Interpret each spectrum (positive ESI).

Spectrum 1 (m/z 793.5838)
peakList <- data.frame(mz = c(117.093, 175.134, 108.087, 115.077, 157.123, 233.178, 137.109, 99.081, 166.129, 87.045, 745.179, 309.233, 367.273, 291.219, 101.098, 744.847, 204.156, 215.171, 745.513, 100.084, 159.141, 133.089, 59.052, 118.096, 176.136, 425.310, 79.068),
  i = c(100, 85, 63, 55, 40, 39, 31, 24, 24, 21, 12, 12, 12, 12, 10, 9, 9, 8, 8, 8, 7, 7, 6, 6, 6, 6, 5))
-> Fragments with one fitting formula: 137.109 C8H13N2+, 101.098 C6H13O+, 87.045 C4H7O2+. No formula scored well. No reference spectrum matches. Observed at 9.8 min.

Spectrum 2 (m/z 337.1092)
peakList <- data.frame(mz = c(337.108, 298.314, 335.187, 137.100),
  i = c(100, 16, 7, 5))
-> Tentative composition C18H18NaO5+. A better scan would help confirm this. Observed at 9.1 min.

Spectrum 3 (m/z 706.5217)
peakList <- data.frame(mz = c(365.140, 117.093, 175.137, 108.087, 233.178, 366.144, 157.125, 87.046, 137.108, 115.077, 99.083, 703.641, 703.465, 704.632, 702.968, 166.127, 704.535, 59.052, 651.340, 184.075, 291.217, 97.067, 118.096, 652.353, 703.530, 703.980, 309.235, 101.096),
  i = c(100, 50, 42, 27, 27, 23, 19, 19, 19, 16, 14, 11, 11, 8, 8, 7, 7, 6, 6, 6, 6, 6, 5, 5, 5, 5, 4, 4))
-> Tentative composition C41H73NO6P+. This ion alone may not settle the call. Observed at 9.2 min.

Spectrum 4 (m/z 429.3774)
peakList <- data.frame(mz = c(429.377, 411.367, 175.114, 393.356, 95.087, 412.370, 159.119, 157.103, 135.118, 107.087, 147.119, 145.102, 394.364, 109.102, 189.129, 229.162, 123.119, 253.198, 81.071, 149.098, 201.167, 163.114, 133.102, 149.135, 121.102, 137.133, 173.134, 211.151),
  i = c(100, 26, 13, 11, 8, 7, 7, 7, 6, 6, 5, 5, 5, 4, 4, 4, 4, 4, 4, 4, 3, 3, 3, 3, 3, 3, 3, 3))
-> Tentative composition C29H49O2+. (p = 0.59). Observed at 9.4 min.
Peak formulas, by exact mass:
81.071 = C6H9+
95.087 = C7H11+
107.087 = C8H11+
109.102 = C8H13+
121.102 = C9H13+
123.119 = C9H15+
133.102 = C10H13+
135.118 = C10H15+
137.133 = C10H17+
145.102 = C11H13+
147.119 = C11H15+
149.098 = C10H13O+
157.103 = C12H13+
159.119 = C12H15+
163.114 = C11H15O+
173.134 = C13H17+
175.114 = C12H15O+
189.129 = C13H17O+
229.162 = C16H21O+
393.356 = C29H45+ loss of 2 H2O
411.367 = C29H47O+ loss of H2O
429.377 = C29H49O2+ precursor

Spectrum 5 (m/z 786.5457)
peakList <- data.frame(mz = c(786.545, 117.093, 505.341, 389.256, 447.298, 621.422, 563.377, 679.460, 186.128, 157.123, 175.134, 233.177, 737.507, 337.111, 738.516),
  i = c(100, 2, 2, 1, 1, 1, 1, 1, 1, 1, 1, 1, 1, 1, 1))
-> Likely the lipid PC O-36:6 (C44H78NO7P, [M+Na]+). This ion alone may not settle the call. (p = 0.74). Observed at 9.6 min.
Peak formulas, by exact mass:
117.093 = C6H13O2+
157.123 = C9H17O2+
175.134 = C9H19O3+
186.128 = C13H16N+
233.177 = C12H25O4+
738.516 = C43H74NNaO5P+ loss of CH4O2
786.545 = C44H78NNaO7P+ precursor

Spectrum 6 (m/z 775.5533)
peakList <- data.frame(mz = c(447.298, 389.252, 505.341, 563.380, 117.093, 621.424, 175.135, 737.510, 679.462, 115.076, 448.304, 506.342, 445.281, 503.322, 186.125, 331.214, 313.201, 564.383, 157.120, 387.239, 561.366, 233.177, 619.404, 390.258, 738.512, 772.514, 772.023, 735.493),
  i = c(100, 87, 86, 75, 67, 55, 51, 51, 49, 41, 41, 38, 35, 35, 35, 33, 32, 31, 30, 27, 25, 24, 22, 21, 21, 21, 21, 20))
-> Fragments with one fitting formula: 117.093 C6H13O2+. No formula scored well. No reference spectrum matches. Observed at 9.6 min.

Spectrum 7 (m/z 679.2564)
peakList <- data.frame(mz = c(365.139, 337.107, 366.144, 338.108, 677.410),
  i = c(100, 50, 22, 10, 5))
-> Tentative formulas, best first: C33H43O15+ 0.22. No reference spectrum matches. Observed at 9.9 min.

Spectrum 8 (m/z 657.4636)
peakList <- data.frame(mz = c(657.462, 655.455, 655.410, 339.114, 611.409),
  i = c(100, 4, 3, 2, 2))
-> Tentative composition C34H66NaO10+. A better scan would help confirm this. Observed at 8.5 min.

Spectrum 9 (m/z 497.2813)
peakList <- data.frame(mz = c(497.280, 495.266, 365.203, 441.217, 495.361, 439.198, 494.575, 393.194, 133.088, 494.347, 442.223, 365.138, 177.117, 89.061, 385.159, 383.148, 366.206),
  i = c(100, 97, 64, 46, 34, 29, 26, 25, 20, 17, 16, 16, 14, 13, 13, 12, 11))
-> C24H41N4O5S+; most likely C24H40N4O5S as [M+H]+. No structure assigned. A better scan would help confirm this. (p = 0.74). Observed at 8.1 min.
Ranked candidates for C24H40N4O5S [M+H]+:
Cc1c(C)c(S(=O)(=O)NC(N)=NCCCC(N)C(=O)OC(C)(C)C)c(C)c2c1OC(C)(C)CC2 35%
Cc1c(C)c(S(=O)(=O)NC(N)=NCCCCNC(=O)OC(C)(C)C)c(C)c2c1OC(C)(C)CC2 4%
none of these 61%
Peak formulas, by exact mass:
177.117 = C6H17N4S+
393.194 = C19H29N4O3S+ loss of C5H12O2
439.198 = C20H31N4O5S+ loss of C4H10
441.217 = C20H33N4O5S+ loss of C4H8
497.280 = C24H41N4O5S+ precursor

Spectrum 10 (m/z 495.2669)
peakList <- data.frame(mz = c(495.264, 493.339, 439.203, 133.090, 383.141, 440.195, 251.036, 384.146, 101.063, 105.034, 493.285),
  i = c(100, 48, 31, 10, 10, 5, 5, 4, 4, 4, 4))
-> Tentative composition C30H40O4P+. A better scan would help confirm this. Observed at 8.0 min.

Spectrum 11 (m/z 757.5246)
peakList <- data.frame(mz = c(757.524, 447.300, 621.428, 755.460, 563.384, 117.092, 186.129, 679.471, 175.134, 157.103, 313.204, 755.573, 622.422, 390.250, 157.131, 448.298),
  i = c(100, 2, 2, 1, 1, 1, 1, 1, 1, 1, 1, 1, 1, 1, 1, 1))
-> Tentative composition C42H75N2NaO6P+. This ion alone may not settle the call. (p = 0.88). Observed at 9.4 min.
Peak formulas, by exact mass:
117.092 = C6H13O2+
186.129 = C13H16N+
757.524 = C42H75N2NaO6P+ precursor

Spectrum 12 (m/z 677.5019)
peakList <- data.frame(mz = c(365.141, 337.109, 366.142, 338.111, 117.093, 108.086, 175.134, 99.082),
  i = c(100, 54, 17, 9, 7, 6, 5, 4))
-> Tentative composition C37H70N2NaO7+. A better scan would help confirm this. Observed at 9.0 min.

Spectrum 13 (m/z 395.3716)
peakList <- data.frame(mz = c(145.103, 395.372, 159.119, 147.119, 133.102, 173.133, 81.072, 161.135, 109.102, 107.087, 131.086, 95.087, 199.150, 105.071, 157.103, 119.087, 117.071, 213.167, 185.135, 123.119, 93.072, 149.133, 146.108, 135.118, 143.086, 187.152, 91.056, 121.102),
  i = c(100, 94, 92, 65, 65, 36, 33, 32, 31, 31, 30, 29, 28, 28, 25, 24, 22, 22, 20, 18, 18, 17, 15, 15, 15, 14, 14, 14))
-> Tentative composition C29H47+. Likely class: Steroids and steroid derivatives. A better scan would help confirm this. (p = 0.84). Observed at 9.3 min.
Ranked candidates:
Ikshusterol, CCC(CCC(C)C1CCC2C3C(O)C=C4CC(O)CCC4(C)C3CCC12C)C(C)C as [M+H-2H2O]+ 13%
Stigmast-4-ene-3,6-diol, CCC(CCC(C)C1CCC2C3CC(O)C4=CC(O)CCC4(C)C3CCC12C)C(C)C as [M+H-2H2O]+ 3%
CCC(CCC(C)C1CCC2C3C=CC4=CC=CCC4(C)C3CCC12C)C(C)C as [M+H]+ 3%
none of these 81%
Peak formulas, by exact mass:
81.072 = C6H9+
91.056 = C7H7+
93.072 = C7H9+
95.087 = C7H11+
105.071 = C8H9+
107.087 = C8H11+
109.102 = C8H13+
117.071 = C9H9+
119.087 = C9H11+
121.102 = C9H13+
131.086 = C10H11+
133.102 = C10H13+
135.118 = C10H15+
143.086 = C11H11+
145.103 = C11H13+
149.133 = C11H17+
157.103 = C12H13+
161.135 = C12H17+
173.133 = C13H17+
199.150 = C15H19+ loss of C14H28
213.167 = C16H21+ loss of C13H26
395.372 = C29H47+ precursor

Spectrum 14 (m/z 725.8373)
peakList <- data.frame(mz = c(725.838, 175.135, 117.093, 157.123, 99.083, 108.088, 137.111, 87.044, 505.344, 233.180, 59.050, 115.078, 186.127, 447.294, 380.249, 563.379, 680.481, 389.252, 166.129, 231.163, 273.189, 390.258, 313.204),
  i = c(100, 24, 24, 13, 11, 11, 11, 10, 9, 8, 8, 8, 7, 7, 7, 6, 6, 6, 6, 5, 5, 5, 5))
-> Fragments with one fitting formula: 117.093 C6H13O2+, 87.044 C4H7O2+, 59.050 C3H7O+. No formula scored well. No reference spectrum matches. Observed at 9.6 min.

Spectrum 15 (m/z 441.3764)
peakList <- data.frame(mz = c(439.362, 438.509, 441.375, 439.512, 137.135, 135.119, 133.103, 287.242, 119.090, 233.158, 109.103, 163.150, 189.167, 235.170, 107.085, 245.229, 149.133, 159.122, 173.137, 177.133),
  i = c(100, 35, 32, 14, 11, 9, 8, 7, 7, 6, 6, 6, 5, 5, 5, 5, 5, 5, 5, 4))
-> Tentative composition C30H49O2+. A better scan would help confirm this. Some main peaks are unassigned, so the spectrum may be mixed. Observed at 9.1 min.

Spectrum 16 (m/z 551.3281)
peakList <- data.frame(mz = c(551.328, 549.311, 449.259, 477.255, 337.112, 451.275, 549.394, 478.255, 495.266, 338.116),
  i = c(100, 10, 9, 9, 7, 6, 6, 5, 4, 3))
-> C33H44FN2O4+; most likely C33H43FN2O4 as [M+H]+. No structure assigned. A better scan would help confirm this. (p = 0.71). Observed at 8.4 min.
Ranked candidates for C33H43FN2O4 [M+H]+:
Cc1nc2c(cc(C3CCC(C)(C)CC3)n2C)c(-c2cc(F)c3c(c2C)CCCO3)c1C(OC(C)(C)C)C(=O)O 27%
none of these 73%
Peak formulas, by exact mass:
477.255 = C29H34FN2O3+ loss of C4H10O
495.266 = C29H36FN2O4+ loss of C4H8
551.328 = C33H44FN2O4+ precursor

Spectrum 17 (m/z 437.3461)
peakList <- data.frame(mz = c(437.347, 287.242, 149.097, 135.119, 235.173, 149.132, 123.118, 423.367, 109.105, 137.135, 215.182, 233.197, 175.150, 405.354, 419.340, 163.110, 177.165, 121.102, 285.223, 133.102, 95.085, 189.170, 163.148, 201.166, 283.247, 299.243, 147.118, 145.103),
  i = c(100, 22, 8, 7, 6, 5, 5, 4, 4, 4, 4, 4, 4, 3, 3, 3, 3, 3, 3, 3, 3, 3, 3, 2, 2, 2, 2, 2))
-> Ion formula C30H45O2+; adduct and structure open. A better scan would help confirm this. Observed at 8.9 min.

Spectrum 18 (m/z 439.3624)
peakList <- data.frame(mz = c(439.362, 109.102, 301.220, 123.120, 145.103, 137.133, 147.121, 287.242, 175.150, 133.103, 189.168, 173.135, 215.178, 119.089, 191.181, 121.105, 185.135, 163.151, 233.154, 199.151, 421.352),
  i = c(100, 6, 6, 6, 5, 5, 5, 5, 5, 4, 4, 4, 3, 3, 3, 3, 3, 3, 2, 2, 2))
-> Ion formula C30H47O2+; adduct and structure open. A better scan would help confirm this. (p = 0.95). Observed at 9.1 min.
Peak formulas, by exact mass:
109.102 = C8H13+
133.103 = C10H13+
137.133 = C10H17+
145.103 = C11H13+
173.135 = C13H17+
175.150 = C13H19+
191.181 = C14H23+
215.178 = C16H23+
233.154 = C15H21O2+
301.220 = C20H29O2+ loss of C10H18
421.352 = C30H45O+ loss of H2O
439.362 = C30H47O2+ precursor

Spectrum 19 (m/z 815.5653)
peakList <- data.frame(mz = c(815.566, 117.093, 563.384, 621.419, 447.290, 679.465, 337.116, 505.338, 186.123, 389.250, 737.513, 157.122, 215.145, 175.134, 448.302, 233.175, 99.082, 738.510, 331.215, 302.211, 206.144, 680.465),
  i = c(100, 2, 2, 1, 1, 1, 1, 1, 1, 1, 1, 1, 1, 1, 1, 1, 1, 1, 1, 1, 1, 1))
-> Tentative composition C46H81NaO8P+. This ion alone may not settle the call. (p = 0.76). Observed at 9.8 min.
Peak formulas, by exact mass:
99.082 = C6H11O+
117.093 = C6H13O2+
157.122 = C9H17O2+
175.134 = C9H19O3+
215.145 = C15H19O+
233.175 = C12H25O4+
505.338 = C28H51NaO4P+
815.566 = C46H81NaO8P+ precursor

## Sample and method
Source: Homo sapiens
Instrument: maXis
Preparation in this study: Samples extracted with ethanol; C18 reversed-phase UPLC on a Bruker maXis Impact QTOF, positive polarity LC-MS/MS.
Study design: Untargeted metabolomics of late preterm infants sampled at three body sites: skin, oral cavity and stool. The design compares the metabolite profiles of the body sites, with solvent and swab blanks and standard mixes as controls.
Sample metadata: material: skin swab; method: C18 RP-UPLC maXis Impact positive mode; clinical group: healthy late preterm infant
Keywords: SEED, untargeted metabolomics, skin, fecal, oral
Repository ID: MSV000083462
